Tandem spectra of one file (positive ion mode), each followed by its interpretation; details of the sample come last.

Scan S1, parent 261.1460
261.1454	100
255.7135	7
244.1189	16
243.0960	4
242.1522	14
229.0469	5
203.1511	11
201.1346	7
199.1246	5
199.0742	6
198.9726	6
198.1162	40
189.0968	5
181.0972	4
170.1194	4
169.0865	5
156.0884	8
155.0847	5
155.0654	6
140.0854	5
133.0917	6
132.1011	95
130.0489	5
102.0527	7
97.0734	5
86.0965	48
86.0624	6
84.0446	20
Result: Composition C11H21N2O5+; not identified further. This scan alone may not settle the call. Retention 150 s.

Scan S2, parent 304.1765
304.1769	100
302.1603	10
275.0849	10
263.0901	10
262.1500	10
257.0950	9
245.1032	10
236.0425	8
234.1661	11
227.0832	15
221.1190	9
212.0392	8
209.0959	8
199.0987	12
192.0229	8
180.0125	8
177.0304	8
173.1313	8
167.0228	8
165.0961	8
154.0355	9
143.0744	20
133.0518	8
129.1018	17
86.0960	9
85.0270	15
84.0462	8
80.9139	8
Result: Ion formula probably C14H26NO6+. This scan alone may not settle the call. Retention 150 s.

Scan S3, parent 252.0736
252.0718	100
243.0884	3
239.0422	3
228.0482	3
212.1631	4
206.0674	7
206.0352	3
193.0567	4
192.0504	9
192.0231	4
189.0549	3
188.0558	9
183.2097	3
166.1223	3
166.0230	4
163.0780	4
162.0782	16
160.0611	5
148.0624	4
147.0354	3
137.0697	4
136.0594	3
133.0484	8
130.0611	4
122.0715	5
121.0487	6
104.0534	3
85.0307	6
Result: C9H10N5O4+; most likely C9H9N5O4 as [M+H]+. No structure assigned. Retention 152 s.

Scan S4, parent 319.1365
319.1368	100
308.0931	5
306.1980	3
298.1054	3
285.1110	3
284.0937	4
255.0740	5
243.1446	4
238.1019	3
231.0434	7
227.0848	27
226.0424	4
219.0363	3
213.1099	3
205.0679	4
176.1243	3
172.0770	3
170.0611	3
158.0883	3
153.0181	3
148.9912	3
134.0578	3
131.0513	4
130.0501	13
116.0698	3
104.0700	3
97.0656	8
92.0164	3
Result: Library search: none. Formula: undetermined. By mass alone: 130.0501 C5H8NO3+, 116.0698 C5H10NO2+, 104.0700 C4H10NO2+. Retention 152 s.

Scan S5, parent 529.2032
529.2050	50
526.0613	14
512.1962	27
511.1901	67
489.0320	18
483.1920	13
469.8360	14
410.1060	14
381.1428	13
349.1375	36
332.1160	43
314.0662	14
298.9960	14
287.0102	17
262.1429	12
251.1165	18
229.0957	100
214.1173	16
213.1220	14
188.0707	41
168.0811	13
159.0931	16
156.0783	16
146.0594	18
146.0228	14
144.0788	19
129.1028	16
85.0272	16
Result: C23H33N2O12+; most likely C23H32N2O12 as [M+H]+. No structure assigned. This scan alone may not settle the call. Retention 152 s.
Peaks:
- 129.1028: C6H13N2O+
- 146.0594: C9H8NO+
- 159.0931: C10H11N2+
- 168.0811: C12H10N+
- 188.0707: C11H10NO2+
- 229.0957: C10H15NO5+•
- 251.1165: C13H17NO4+•
- 262.1429: C15H20NO3+
- 314.0662: C13H14O9+•
- 511.1901: C23H31N2O11+
- 529.2050: C23H33N2O12+ precursor

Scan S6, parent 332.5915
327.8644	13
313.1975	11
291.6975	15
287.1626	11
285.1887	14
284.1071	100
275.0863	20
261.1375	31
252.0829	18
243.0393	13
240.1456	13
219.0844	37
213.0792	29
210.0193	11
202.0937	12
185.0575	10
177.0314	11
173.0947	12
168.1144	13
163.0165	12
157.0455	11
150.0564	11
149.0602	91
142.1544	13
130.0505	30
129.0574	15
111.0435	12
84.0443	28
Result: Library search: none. Formula: undetermined. By mass alone: 130.0505 C5H8NO3+, 84.0443 C4H6NO+. Possible markers: 84.0443 (glutamate or glutamine fragment). Retention 153 s.

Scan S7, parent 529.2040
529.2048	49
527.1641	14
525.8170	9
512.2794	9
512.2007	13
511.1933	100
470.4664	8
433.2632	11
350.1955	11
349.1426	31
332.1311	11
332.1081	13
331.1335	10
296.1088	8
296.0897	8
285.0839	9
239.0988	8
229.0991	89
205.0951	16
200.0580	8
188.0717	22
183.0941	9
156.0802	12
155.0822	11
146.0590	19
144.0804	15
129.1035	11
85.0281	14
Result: C23H33N2O12+; most likely C23H32N2O12 as [M+H]+. No structure assigned. This scan alone may not settle the call. Retention 153 s.
Peaks:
- 85.0281: C4H5O2+
- 129.1035: C6H13N2O+
- 144.0804: C10H10N+
- 155.0822: C7H11N2O2+
- 156.0802: C11H10N+
- 188.0717: C11H10NO2+
- 229.0991: C13H13N2O2+
- 285.0839: C9H17O10+
- 332.1311: C21H18NO3+
- 349.1426: C17H21N2O6+
- 350.1955: C19H28NO5+
- 511.1933: C23H31N2O11+
- 512.2007: C23H32N2O11+•
- 529.2048: C23H33N2O12+ precursor

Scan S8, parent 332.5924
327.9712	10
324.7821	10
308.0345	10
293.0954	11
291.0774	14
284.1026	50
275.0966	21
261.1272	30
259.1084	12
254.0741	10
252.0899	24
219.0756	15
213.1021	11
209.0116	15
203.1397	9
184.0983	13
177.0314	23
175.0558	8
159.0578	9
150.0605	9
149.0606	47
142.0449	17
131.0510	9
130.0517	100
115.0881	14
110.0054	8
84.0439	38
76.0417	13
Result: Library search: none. Formula: undetermined. By mass alone: 115.0881 C5H11N2O+. Retention 155 s.

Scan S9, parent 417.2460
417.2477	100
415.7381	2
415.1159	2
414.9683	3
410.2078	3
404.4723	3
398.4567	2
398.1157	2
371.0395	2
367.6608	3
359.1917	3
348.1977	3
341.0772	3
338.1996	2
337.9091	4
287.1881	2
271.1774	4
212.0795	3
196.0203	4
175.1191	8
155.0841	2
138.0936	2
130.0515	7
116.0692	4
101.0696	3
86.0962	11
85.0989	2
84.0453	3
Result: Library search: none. Formula: undetermined. By mass alone: 86.0962 C5H12N+, 84.0453 C4H6NO+. Possible markers: 86.0962 (leucine or isoleucine immonium), 84.0453 (glutamate or glutamine fragment). Retention 155 s.

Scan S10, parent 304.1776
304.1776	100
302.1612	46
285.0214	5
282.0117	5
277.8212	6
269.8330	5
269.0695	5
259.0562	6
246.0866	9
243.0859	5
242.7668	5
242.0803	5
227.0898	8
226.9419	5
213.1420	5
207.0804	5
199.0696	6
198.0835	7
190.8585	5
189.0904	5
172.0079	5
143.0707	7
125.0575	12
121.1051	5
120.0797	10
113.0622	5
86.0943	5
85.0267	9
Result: Ion formula probably C14H26NO6+. This scan alone may not settle the call. Retention 156 s.

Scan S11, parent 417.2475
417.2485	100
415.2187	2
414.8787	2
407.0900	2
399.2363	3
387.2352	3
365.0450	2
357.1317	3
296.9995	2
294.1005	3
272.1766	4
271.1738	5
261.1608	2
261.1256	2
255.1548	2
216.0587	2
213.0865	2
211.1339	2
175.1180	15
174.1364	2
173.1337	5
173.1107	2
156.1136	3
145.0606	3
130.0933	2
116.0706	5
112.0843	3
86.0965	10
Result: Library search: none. Formula: undetermined. Losses from the precursor: H2O to 399.2363. By mass alone: 173.1337 C13H17+, 145.0606 C5H9N2O3+, 116.0706 C5H10NO2+, 86.0965 C5H12N+. Possible markers: 86.0965 (leucine or isoleucine immonium). Retention 156 s.

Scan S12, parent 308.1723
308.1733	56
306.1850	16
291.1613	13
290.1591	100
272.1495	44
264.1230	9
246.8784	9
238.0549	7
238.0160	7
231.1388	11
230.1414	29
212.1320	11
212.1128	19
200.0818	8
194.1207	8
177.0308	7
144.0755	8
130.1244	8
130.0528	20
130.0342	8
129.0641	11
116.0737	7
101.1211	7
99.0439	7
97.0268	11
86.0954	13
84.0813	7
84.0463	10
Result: Ion formula probably C13H26NO7+. This scan alone may not settle the call. Retention 157 s.
Peaks:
- 84.0813: C5H10N+
- 99.0439: C5H7O2+
- 212.1128: C7H18NO6+
- 272.1495: C13H22NO5+
- 290.1591: C13H24NO6+
- 308.1733: C13H26NO7+ precursor

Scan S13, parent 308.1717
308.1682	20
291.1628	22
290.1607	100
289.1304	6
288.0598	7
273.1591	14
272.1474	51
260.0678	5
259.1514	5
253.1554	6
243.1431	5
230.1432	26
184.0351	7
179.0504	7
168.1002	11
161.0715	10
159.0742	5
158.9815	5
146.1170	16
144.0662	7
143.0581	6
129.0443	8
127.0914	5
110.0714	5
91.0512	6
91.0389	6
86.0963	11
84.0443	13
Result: Ion formula probably C13H26NO7+. This scan alone may not settle the call. Retention 157 s.
Peaks:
- 84.0443: C4H6NO+
- 86.0963: C5H12N+
- 91.0389: C3H7O3+
- 144.0662: C6H10NO3+
- 146.1170: C7H16NO2+
- 290.1607: C13H24NO6+
- 308.1682: C13H26NO7+ precursor

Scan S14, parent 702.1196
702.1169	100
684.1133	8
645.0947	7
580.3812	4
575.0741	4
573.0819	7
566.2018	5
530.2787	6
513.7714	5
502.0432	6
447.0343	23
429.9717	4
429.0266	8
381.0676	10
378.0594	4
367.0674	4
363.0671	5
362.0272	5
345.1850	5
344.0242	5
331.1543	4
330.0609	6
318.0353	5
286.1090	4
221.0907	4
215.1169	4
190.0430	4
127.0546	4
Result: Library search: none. Formula: undetermined. Losses from the precursor: H2O to 684.1133, C5H7NO3 to 573.0819. By mass alone: 127.0546 C10H7+. Retention 158 s.

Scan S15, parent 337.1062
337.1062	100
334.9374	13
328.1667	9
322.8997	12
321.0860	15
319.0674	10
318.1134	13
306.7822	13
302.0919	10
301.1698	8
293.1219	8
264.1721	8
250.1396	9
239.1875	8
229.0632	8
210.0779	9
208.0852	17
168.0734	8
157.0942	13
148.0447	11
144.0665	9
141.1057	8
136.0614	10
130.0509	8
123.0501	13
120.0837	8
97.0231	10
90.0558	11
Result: Ion formula probably C18H18NaO5+. This ion alone may not settle the call. Retention 158 s.

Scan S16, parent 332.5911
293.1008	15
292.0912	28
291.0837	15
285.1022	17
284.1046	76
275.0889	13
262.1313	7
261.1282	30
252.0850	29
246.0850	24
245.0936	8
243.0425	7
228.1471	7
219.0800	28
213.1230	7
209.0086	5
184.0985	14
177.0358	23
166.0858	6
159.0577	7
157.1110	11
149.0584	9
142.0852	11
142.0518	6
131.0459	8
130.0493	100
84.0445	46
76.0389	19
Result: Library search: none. Formula: undetermined. By mass alone: 84.0445 C4H6NO+, 76.0389 C2H6NO2+. Possible markers: 84.0445 (glutamate or glutamine fragment). Retention 158 s.

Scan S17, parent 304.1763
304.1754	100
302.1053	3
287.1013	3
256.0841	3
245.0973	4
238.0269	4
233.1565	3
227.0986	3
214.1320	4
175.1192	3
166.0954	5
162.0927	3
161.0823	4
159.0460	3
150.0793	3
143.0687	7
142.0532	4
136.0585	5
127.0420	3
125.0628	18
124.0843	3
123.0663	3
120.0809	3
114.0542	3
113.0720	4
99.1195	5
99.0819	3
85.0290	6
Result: Composition C14H26NO6+; not identified further. This scan alone may not settle the call. Retention 162 s.

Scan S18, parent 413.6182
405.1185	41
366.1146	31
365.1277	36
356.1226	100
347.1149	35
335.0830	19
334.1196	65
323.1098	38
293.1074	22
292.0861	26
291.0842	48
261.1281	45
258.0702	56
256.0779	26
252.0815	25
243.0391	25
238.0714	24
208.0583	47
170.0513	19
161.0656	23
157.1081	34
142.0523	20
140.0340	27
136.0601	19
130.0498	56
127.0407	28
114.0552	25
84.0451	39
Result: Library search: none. Formula: undetermined. By mass alone: 114.0552 C5H8NO2+, 84.0451 C4H6NO+. Possible markers: 84.0451 (glutamate or glutamine fragment). Retention 162 s.

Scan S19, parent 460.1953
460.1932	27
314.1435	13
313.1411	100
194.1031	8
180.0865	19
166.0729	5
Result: Tentatively 5-methyltetrahydrofolic acid, CN1c2c(nc(N)[nH]c2=O)NCC1CNc1ccc(C(=O)NC(CCC(=O)O)C(=O)O)cc1 (C20H25N7O6, [M+H]+). Retention 162 s.
Peaks:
- 166.0729: C6H8N5O+
- 180.0865: C6H14NO5+
- 460.1932: C20H26N7O6+ precursor
Chance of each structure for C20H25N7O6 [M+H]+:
- 5-methyltetrahydrofolic acid, CN1c2c(nc(N)[nH]c2=O)NCC1CNc1ccc(C(=O)NC(CCC(=O)O)C(=O)O)cc1 0.67
- not listed 0.33

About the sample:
Species: Mus musculus
Instrument: maXis
Material: liver
Dataset: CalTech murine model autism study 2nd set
